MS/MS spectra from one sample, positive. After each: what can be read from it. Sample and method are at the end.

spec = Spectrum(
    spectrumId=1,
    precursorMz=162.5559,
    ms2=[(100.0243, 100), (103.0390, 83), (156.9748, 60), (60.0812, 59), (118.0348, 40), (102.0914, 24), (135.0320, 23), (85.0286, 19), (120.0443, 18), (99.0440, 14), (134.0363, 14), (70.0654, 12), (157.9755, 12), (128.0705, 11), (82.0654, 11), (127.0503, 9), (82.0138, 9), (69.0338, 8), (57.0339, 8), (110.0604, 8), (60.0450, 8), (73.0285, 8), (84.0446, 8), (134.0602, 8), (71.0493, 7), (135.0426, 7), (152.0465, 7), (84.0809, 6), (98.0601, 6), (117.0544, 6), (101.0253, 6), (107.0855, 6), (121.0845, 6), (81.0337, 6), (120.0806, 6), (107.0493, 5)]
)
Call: Formula: undetermined. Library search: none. Retention time: 29 s.

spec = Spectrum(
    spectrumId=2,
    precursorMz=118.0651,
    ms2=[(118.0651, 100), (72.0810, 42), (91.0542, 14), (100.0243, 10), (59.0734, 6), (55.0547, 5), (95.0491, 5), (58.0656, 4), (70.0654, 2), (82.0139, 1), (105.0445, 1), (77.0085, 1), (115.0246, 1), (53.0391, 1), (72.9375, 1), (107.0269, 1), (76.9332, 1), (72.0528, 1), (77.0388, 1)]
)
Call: Best ion formula, uncertain: C8H8N+. Retention time: 30 s.

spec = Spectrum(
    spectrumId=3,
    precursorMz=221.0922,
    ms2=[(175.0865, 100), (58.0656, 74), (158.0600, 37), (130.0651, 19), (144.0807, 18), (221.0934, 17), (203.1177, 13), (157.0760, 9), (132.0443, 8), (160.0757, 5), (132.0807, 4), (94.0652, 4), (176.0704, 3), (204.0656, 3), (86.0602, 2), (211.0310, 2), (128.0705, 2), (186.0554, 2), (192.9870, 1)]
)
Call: Tentatively Oxindolylalanine, NC(CC1C(=O)Nc2ccccc21)C(=O)O (C11H12N2O3, [M+H]+). (p = 0.60). Retention time: 30 s.
Structure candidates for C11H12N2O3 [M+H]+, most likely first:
  Oxindolylalanine, NC(CC1C(=O)Nc2ccccc21)C(=O)O: 0.60
  O=C(O)C1CC2c3ccccc3NOC2N1: 0.04
  2-(3-amino-2-oxo-3,4-dihydro-1H-quinolin-4-yl)acetic acid, NC1C(=O)Nc2ccccc2C1CC(=O)O: 0.04
  O=C(O)C1CC2(O)c3ccccc3NC2N1: 0.03
  none of these: 0.29
Peaks:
  58.0656: C3H8N+
  130.0651: C9H8N+
  132.0443: C8H6NO+
  144.0807: C10H10N+
  157.0760: C10H9N2+
  158.0600: C10H8NO+
  160.0757: C10H10NO+
  175.0865: C10H11N2O+
  221.0934: C11H13N2O3+ precursor

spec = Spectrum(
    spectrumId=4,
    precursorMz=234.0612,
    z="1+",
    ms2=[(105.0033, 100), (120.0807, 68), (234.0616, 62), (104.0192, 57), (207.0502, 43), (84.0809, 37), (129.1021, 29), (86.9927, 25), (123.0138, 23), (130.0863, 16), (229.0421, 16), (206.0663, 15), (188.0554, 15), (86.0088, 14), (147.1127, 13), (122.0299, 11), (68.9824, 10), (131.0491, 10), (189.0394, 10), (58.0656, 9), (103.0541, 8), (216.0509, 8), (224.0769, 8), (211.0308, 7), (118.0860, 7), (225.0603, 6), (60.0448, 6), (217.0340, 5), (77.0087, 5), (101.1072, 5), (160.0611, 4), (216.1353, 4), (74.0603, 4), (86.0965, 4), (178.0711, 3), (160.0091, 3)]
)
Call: Mass differences fit HCN to 207.0502, CO to 206.0663, CH2O2 to 188.0554. Small ions: 130.0863 C6H12NO2+, 60.0448 C2H6NO+, 58.0656 C3H8N+. Formula: undetermined. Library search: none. Retention time: 32 s.

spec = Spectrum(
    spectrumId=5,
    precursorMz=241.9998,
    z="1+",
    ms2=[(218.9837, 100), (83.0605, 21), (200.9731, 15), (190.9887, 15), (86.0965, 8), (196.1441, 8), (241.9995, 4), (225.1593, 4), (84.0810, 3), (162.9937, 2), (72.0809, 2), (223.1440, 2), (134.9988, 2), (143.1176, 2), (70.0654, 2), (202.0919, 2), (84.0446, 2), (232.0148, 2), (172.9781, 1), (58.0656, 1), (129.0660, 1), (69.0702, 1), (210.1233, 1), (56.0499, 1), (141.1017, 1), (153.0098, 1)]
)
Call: Likely inorganic or metal-containing ion. (p = 0.80). Retention time: 32 s.

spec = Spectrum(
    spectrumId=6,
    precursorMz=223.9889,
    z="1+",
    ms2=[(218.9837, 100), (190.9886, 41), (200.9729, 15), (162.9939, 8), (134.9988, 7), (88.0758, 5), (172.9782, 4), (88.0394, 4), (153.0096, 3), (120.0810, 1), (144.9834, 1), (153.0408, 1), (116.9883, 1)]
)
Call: Likely metal adduct ion. (p = 0.58). Retention time: 33 s.

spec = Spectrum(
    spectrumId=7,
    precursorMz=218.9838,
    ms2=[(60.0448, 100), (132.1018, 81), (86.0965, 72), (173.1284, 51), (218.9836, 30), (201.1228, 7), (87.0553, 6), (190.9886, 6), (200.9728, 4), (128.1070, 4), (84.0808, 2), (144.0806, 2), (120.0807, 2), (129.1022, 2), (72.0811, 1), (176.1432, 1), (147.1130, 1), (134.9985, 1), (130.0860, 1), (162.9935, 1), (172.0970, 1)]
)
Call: Best ion formula, uncertain: C7H4N2NaO3S+. The call may need more than this one scan. Some main peaks are unassigned, so the spectrum may be mixed. Retention time: 34 s.

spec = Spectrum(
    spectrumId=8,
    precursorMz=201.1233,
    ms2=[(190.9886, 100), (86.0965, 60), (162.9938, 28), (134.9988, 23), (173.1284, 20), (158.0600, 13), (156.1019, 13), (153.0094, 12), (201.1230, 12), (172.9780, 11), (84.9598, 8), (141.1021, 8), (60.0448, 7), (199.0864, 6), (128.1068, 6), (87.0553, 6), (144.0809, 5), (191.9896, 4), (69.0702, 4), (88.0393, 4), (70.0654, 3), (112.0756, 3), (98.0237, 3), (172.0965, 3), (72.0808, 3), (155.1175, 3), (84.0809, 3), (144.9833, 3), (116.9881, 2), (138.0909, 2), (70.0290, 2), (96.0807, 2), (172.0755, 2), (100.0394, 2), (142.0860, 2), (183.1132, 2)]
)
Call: Ion formula C9H17N2O3+; adduct and structure open. A better scan would help confirm this. Some main peaks are unassigned, so the spectrum may be mixed. Retention time: 35 s.

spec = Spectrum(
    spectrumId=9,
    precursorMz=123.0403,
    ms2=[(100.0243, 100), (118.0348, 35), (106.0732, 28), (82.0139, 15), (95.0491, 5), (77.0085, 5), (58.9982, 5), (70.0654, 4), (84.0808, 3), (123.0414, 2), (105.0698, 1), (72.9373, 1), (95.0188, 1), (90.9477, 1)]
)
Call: Probably not a sample metabolite as such: magnesium adduct ion, MgC4H7N2O+. (p = 0.89). Retention time: 36 s.

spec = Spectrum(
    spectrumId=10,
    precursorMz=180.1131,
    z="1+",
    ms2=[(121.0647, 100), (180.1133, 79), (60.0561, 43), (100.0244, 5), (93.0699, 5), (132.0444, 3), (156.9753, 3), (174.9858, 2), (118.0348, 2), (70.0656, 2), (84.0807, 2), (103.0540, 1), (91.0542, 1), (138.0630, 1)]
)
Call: Ion C9H14N3O+, likely [M+H]+ of C9H13N3O; structure open. (p = 0.79). Retention time: 37 s.
Peaks:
  93.0699: C7H9+
  121.0647: C8H9O+
  180.1133: C9H14N3O+ precursor

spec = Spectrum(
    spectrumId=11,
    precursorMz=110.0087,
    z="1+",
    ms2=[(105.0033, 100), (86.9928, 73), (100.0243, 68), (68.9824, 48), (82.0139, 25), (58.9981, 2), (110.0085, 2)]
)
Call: Probably not a sample metabolite as such: magnesium adduct ion, MgC3H4NO2+. (p = 0.97). Retention time: 37 s.

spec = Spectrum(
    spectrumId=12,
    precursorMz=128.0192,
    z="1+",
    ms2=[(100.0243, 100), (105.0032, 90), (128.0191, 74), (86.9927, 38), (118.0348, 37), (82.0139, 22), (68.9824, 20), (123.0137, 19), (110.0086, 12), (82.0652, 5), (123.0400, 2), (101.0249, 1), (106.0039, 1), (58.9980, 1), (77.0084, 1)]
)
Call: Probably not a sample metabolite as such: magnesium adduct ion, MgC3H6NO3+. (p = 0.73). Retention time: 37 s.

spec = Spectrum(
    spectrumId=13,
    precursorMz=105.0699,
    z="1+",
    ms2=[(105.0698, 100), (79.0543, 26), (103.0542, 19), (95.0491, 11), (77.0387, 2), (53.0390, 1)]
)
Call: Ion formula C8H9+; adduct and structure open. Retention time: 37 s.

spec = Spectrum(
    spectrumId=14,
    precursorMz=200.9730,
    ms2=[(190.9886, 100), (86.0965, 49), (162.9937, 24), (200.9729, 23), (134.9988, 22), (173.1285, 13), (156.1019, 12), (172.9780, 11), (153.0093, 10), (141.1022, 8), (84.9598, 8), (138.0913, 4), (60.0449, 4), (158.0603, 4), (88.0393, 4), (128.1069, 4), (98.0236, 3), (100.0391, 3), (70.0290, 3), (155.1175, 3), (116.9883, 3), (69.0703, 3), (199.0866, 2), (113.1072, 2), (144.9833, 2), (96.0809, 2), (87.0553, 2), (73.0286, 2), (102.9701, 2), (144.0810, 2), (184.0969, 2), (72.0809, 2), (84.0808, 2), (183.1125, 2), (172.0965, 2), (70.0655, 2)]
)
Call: Mass differences fit CO to 172.9780. Formula: undetermined. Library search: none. Retention time: 38 s.

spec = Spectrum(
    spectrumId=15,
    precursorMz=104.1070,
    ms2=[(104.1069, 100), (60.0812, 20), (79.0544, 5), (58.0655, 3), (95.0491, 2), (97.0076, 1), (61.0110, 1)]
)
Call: [M]+ of C5H14NO, probably Choline, C[N+](C)(C)CCO. (p = 0.76). Retention time: 39 s.
Structure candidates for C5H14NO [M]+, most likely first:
  Choline, C[N+](C)(C)CCO: 0.76
  none of these: 0.24
Peaks:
  58.0655: C3H8N+ dimethyliminium
  60.0812: C3H10N+ protonated trimethylamine
  104.1069: C5H14NO+ precursor

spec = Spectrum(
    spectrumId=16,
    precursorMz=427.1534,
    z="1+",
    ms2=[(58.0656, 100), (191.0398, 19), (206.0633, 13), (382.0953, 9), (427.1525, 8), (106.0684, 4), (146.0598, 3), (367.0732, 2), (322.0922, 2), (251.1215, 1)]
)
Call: Best ion formula, uncertain: C19H27N2O7S+. (p = 0.53). Retention time: 40 s.
Peaks:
  58.0656: C3H8N+
  191.0398: C10H9NOS+•
  206.0633: C11H12NOS+
  382.0953: C17H20NO7S+
  427.1525: C19H27N2O7S+ precursor

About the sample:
Source given for the study: environmental samples
Mass spectrometer: Q Exactive
This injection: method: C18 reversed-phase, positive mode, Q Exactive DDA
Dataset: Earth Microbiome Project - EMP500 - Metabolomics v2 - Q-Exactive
